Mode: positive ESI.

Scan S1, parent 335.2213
95.0857 16 = C7H11+
107.0854 13 = C8H11+
109.1013 17 = C8H13+
133.1010 13 = C10H13+
147.1168 14 = C11H15+ (loss of C9H16O4)
150.0912 10
159.1171 10 = C12H15+ (loss of C8H16O4)
193.1220 11 = C12H17O2+ (loss of C8H14O2)
207.1131 18
210.1126 100
219.1126 14
241.1956 11 = C18H25+ (loss of C2H6O4)
259.2050 30 = C18H27O+ (loss of C2H4O3)
271.2055 15 = C19H27O+ (loss of CH2O2 + H2O)
275.1746 10
285.1223 26
287.1995 21 = C19H27O2+ (loss of CH4O2)
305.2115 20 = C19H29O3+ (loss of CH2O)
316.1983 13
317.1485 10
317.2112 40 = C20H29O3+ (loss of H2O)
335.2208 10 = C20H31O4+ (precursor)
Best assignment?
Ion C20H31O4+, likely [M+H]+ of C20H30O4; structure open. Confidence 0.86. Retention time: 225 s.

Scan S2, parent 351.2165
81.0700 9 = C6H9+
83.0856 7 = C6H11+
90.9768 18
95.0856 19 = C7H11+
107.0857 8 = C8H11+
122.0966 10
147.1163 9 = C11H15+
173.0951 7 = C12H13O+ (loss of C8H18O4)
175.1116 61 = C12H15O+ (loss of C8H16O4)
180.1027 7
182.1175 59
187.1122 8 = C13H15O+ (loss of C7H16O4)
209.1343 7
211.1482 7
233.1287 22
247.1799 10
251.1806 10
269.1901 68 = C19H25O+ (loss of CH6O4)
270.1931 9
305.2096 18
315.1952 100 = C20H27O3+ (loss of 2 H2O)
333.2036 58
Best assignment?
Ion formula C20H31O5+; adduct and structure open. This scan alone may not settle the call. Confidence 0.95. Retention time: 226 s.

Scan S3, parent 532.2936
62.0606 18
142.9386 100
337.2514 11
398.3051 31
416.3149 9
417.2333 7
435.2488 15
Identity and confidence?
Tentative composition C26H46NO8S+. Some main peaks are unassigned, so the spectrum may be mixed. Retention time: 239 s.

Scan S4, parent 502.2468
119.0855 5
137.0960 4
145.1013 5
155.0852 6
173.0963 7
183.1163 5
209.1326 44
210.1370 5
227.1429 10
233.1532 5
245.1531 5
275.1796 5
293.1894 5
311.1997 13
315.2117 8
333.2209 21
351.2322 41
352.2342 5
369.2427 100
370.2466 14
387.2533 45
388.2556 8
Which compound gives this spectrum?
Ion C24H40NO8S+, likely [M+NH4]+ of C24H36O8S; structure open. Retention time: 242 s.

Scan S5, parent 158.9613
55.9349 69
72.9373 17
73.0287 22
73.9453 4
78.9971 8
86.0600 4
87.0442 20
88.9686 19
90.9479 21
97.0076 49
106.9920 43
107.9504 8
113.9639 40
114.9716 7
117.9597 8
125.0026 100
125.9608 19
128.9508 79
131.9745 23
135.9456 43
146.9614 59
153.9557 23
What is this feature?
Reads as inorganic or metal-containing ion. Confidence 0.80. Retention time: 244 s.

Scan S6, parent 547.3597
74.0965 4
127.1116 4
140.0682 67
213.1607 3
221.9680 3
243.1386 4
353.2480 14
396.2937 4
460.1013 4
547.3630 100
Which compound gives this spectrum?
Tentative composition C30H52NaO7+. This scan alone may not settle the call. Retention time: 246 s.

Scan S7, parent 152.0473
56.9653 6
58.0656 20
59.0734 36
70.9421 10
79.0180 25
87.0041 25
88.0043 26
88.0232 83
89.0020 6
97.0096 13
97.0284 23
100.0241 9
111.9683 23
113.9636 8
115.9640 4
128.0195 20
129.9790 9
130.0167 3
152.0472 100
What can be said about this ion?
By mass alone: 97.0284 C5H5O2+, 79.0180 C5H3O+, 58.0656 C3H8N+. Retention time: 247 s.

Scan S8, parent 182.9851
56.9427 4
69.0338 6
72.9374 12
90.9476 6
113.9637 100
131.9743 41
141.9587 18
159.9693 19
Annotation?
Reads as inorganic or metal-containing ion. Confidence 0.80. Retention time: 237 s.

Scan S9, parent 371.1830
81.0699 5 = C6H9+
85.0647 2 = C5H9O+
93.0704 2 = C7H9+
95.0861 4 = C7H11+
101.0600 2 = C5H9O2+
107.0857 2 = C8H11+
119.0860 2 = C9H11+
133.1009 2 = C10H13+
135.1167 2 = C10H15+
145.1008 2 = C11H13+
147.1169 2 = C11H15+
157.1011 2 = C12H13+
159.1165 5 = C12H15+
173.1318 4 = C13H17+ (loss of C7H11NaO5)
183.1174 2 = C14H15+ (loss of C6H13NaO5)
197.1326 2 = C15H17+ (loss of C5H11NaO5)
211.1481 2 = C16H19+ (loss of C4H9NaO5)
253.1944 2 = C19H25+ (loss of CH3NaO5)
267.1739 3 = C19H23O+ (loss of CH5NaO4)
353.2490 8
354.2473 2
371.1833 100 = C20H28NaO5+ (precursor)
What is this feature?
Tentative composition C20H28NaO5+. Confidence 0.77. Retention time: 231 s.

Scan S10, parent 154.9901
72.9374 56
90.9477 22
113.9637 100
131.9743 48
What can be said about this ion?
Reads as inorganic or metal-containing ion. Confidence 0.80. Retention time: 228 s.

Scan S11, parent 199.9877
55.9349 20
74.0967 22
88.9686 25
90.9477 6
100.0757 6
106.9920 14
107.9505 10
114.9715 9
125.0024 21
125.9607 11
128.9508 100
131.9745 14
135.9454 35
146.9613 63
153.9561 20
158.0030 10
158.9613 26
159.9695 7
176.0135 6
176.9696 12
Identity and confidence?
Reads as inorganic or metal-containing ion. Confidence 0.80. Retention time: 246 s.

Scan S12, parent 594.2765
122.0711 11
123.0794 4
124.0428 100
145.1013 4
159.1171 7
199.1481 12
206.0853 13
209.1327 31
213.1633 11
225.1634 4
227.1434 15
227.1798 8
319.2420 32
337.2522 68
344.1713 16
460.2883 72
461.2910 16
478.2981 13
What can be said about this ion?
By mass alone: 159.1171 C12H15+, 122.0711 C6H8N3+. Formula candidates: C34H39F3N3OS+, score 0.31. Retention time: 248 s.

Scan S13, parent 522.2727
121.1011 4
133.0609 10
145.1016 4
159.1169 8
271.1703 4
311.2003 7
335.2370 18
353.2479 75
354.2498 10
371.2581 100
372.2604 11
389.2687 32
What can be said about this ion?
Ion formula C24H44NO9S+; adduct and structure open. Retention time: 229 s.

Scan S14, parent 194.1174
58.0656 20 = C3H8N+ (loss of C8H8O2)
107.0490 3 = C7H7O+ (loss of C4H9NO)
135.0441 58 = C8H7O2+ (loss of C3H9N)
136.0475 3
151.0389 4
194.1176 100 = C11H16NO2+ (precursor)
What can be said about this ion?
[M]+ of C11H16NO2; best candidate, uncertain: (4-carboxyphenyl)methyl-trimethylazanium, C[N+](C)(C)Cc1ccc(C(=O)O)cc1. Confidence 0.58. Retention time: 235 s.
Structure candidates for C11H16NO2 [M]+, most likely first: (4-carboxyphenyl)methyl-trimethylazanium, C[N+](C)(C)Cc1ccc(C(=O)O)cc1, p=0.58; (3-carboxyphenyl)methyl-trimethylazanium, C[N+](C)(C)Cc1cccc(C(=O)O)c1, p=0.06; none of these, p=0.36

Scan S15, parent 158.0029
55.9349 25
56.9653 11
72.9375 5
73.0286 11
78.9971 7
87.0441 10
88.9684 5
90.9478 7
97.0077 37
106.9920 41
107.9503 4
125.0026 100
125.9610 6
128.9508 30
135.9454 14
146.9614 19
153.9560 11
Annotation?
Unknown. Retention time: 225 s.

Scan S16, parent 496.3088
85.0648 6 = C5H9O+
95.0854 8 = C7H11+
106.0506 7 = C3H8NO3+
109.1017 11 = C8H13+
111.0802 6 = C7H11O+
124.0427 100 = C3H10NO2S+
131.0852 6 = C10H11+
149.0961 7 = C10H13O+
157.1015 7 = C12H13+
159.1174 6 = C12H15+
161.1322 6 = C12H17+
199.1485 11 = C15H19+
206.0847 11 = C8H16NO3S+
209.1325 12 = C16H17+
213.1645 11 = C16H21+
225.1639 6 = C17H21+
227.1430 9 = C16H19O+
227.1799 6 = C17H23+
229.1582 8 = C16H21O+
319.2418 26 = C24H31+ (loss of C3H15NO5S)
337.2514 61 = C24H33O+ (loss of C3H13NO4S)
460.2859 58
Identity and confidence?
Tentative composition C27H46NO5S+. Confidence 0.58. Retention time: 248 s.
Structure candidates for C27H47NO6S [M+H-H2O]+, most likely first: CC(CCC(=O)NCCS(C)(=O)=O)C1CCC2C3C(O)CC4CC(O)CCC4(C)C3CC(O)C12C, p=0.40; none of these, p=0.60

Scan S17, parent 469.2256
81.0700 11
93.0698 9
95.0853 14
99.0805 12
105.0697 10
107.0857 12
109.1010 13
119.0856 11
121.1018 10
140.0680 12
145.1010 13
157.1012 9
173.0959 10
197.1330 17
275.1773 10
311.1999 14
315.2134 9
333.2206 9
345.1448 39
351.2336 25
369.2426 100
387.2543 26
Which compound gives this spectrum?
By mass alone: 157.1012 C12H13+, 145.1010 C11H13+, 119.0856 C9H11+, 109.1010 C8H13+, 107.0857 C8H11+, 105.0697 C8H9+, 99.0805 C6H11O+, 95.0853 C7H11+, 93.0698 C7H9+, 81.0700 C6H9+. Retention time: 238 s.

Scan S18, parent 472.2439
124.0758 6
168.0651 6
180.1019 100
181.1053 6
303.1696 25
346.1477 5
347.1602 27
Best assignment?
By mass alone: 124.0758 C7H10NO+. Formula candidates: C25H34N3O6+, score 0.47. Retention time: 228 s.

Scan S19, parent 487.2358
95.0854 13 = C7H11+
109.1010 13 = C8H13+
121.1010 13 = C9H13+
133.1008 7 = C10H13+
140.0683 14
145.1014 19 = C11H13+
147.1165 13 = C11H15+
161.1329 13 = C12H17+
180.1018 11
197.1325 12 = C15H17+
199.1483 13 = C15H19+
211.1485 7 = C16H19+
213.1640 7 = C16H21+
243.1381 74 = C16H19O2+
271.1685 12 = C18H23O2+
307.2420 67 = C23H31+ (loss of CH8O8S)
325.2518 7 = C23H33O+ (loss of CH6O7S)
335.2364 29
353.2479 100
354.2514 7
371.2591 51
389.2694 20 = C24H37O4+ (loss of H2O4S)
Best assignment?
Ion C24H39O8S+, likely [M+H]+ of C24H38O8S; structure open. Likely class: Steroids and steroid derivatives. Confidence 0.91. Retention time: 247 s.

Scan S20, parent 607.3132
124.0758 9 = C7H10NO+
140.0681 6
180.1019 100 = C10H14NO2+
301.1545 11 = C17H21N2O3+
303.1695 41 = C17H23N2O3+
Annotation?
Tentative composition C33H43N4O7+. Likely class: Tetrapyrroles and derivatives. Confidence 0.72. Retention time: 247 s.

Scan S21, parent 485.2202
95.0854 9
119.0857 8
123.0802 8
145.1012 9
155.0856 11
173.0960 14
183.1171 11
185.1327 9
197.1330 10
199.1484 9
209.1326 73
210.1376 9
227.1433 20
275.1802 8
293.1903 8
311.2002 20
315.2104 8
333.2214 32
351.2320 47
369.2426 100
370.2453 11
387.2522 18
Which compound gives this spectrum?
Ion C24H37O8S+, likely [M+H]+ of C24H36O8S; structure open. Retention time: 243 s.

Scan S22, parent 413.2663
81.0700 3 = C6H9+
95.0853 8 = C7H11+
107.0855 3 = C8H11+
109.1014 3 = C8H13+
121.0289 3 = C7H5O2+
133.1014 3 = C10H13+
147.1170 2 = C11H15+
237.1658 2
280.6962 2
316.9255 2
353.1735 8
371.1841 4
413.2656 100 = C24H38NaO4+ (precursor)
Best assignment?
Tentative composition C24H38NaO4+. This scan alone may not settle the call. Confidence 0.83. Retention time: 240 s.
Structure candidates for C24H38O4 [M+Na]+, most likely first: 3a,7k-chenodeoxy-cholic-acid, CC(CCC(=O)O)C1CCC2C3C(=O)CC4CC(O)CCC4(C)C3CCC12C, p=0.19; 12-Ketolithocholic acid, CC(CCC(=O)O)C1CCC2C3CCC4CC(O)CCC4(C)C3CC(=O)C12C, p=0.07; 12alpha-hydroxy-3-oxo-5beta-cholan-24-oate, CC(CCC(=O)O)C1CCC2C3CCC4CC(=O)CCC4(C)C3CC(O)C12C, p=0.04; none of these, p=0.70

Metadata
Source: Mus musculus
MS platform: Q Exactive
Study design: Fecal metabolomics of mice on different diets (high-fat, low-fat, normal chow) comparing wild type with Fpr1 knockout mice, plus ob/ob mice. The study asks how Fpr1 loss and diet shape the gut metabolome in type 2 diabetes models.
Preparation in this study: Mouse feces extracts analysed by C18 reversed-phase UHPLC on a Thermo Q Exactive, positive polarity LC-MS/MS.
Sample metadata: genotype: Fpr1 knockout; material: feces; medium: low-fat diet
Data set: SEED - Fpr1
